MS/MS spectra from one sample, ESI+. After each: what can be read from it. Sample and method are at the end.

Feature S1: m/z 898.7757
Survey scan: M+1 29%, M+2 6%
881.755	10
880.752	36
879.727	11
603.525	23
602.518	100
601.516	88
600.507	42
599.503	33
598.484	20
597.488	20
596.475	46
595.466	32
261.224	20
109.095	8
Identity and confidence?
Ion formula C57H102NO6+; adduct and structure open. What was isolated is the M+2 isotope of that ion. Eluted at 8.4 min. CE 20.

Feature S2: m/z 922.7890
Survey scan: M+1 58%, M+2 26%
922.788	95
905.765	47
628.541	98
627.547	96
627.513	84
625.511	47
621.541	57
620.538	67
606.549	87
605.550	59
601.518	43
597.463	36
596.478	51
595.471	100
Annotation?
Ion formula C59H104NO6+; adduct and structure open. Class: Glycerolipids. A better scan would help confirm this. Eluted at 8.4 min. CE 20.
Fragment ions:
  595.471: C39H63O4+
  596.478: C39H64O4+•
  601.518: C39H69O4+
  605.550: C39H73O4+
  606.549: C38H72NO4+
  628.541: C41H72O4+•
  905.765: C59H101O6+ loss of NH3
  922.788: C59H104NO6+ (precursor)

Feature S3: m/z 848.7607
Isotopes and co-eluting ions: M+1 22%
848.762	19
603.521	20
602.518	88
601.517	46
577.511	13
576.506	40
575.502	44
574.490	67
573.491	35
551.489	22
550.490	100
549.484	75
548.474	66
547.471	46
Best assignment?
Ion formula C53H100NO6+; adduct and structure open. What was isolated is the M+2 isotope of that ion. Eluted at 8.4 min. CE 20.

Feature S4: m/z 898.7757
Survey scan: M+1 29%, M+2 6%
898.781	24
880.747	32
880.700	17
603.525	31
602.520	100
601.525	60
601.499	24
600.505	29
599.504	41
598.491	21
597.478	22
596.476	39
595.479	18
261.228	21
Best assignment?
Ion formula C57H102NO6+; adduct and structure open. What was isolated is the M+2 isotope of that ion. Eluted at 8.4 min. CE 20.

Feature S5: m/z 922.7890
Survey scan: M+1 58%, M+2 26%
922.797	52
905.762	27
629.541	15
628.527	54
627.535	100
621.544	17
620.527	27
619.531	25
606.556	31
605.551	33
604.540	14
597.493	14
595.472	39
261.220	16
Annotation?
Neutral losses: NH3 to 905.762. Eluted at 8.4 min. CE 20.

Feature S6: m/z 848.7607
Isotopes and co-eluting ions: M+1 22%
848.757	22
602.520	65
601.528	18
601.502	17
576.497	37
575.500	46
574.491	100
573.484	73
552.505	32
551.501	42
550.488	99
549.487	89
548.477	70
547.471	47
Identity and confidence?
Ion formula C53H100NO6+; adduct and structure open. What was isolated is the M+2 isotope of that ion. Eluted at 8.4 min. CE 20.

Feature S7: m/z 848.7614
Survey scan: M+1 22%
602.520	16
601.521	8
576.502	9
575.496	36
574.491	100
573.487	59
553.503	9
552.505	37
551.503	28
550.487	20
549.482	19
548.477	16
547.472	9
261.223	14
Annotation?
Best ion formula, uncertain: C53H100NO6+. What was isolated is the M+2 isotope of that ion. Eluted at 8.4 min. CE 20.

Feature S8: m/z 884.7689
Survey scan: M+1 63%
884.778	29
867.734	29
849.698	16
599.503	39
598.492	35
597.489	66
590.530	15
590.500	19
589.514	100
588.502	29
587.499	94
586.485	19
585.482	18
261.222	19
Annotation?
Ion formula C56H102NO6+; adduct and structure open. Eluted at 8.4 min. CE 20.

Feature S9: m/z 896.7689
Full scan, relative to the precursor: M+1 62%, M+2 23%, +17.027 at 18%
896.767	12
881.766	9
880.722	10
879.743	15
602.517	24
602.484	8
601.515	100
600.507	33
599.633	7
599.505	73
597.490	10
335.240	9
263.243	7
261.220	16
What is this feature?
Ion formula C57H102NO6+; adduct and structure open. A better scan would help confirm this. Eluted at 8.4 min. CE 20.

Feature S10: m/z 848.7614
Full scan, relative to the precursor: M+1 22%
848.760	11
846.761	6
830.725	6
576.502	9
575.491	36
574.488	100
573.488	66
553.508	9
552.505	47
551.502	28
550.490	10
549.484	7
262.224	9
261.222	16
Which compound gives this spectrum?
Ion formula C53H100NO6+; adduct and structure open. What was isolated is the M+2 isotope of that ion. Eluted at 8.4 min. CE 20.

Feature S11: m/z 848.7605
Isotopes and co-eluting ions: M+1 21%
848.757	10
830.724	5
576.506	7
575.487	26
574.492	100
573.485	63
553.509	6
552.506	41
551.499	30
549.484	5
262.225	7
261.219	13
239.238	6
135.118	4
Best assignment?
Ion formula C53H100NO6+; adduct and structure open. What was isolated is the M+2 isotope of that ion. Eluted at 8.5 min. CE 20.

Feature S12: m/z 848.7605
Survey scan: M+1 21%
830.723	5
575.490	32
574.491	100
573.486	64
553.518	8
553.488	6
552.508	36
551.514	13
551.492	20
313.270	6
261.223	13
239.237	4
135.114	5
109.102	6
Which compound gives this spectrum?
Ion formula C53H100NO6+; adduct and structure open. What was isolated is the M+2 isotope of that ion. Eluted at 8.5 min. CE 20.

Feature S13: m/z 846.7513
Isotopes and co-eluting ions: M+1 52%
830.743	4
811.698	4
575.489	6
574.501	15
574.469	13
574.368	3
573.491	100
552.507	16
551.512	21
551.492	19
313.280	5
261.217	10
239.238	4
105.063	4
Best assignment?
Ion formula C53H100NO6+; adduct and structure open. A better scan would help confirm this. Eluted at 8.5 min. CE 20.

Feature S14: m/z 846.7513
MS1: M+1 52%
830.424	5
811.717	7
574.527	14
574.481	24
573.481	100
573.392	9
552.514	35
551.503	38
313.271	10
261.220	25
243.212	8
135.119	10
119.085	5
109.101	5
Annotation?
Ion formula C53H100NO6+; adduct and structure open. A better scan would help confirm this. Eluted at 8.6 min. CE 20.

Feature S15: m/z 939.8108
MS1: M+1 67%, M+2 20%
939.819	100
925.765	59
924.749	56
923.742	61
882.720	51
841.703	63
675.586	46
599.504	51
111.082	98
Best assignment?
Ion formula C59H107N2O6+; adduct and structure open. Another ion of the same compound would help confirm this. Much of the strong signal is not assigned to this ion. Eluted at 8.6 min. CE 20.

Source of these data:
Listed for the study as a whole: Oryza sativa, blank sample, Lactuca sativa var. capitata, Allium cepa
Instrument: Waters Xevo G2 Q-Tof
This injection: cultivar: Kurofune edamame; organism: Glycine max; tissue: seed
Data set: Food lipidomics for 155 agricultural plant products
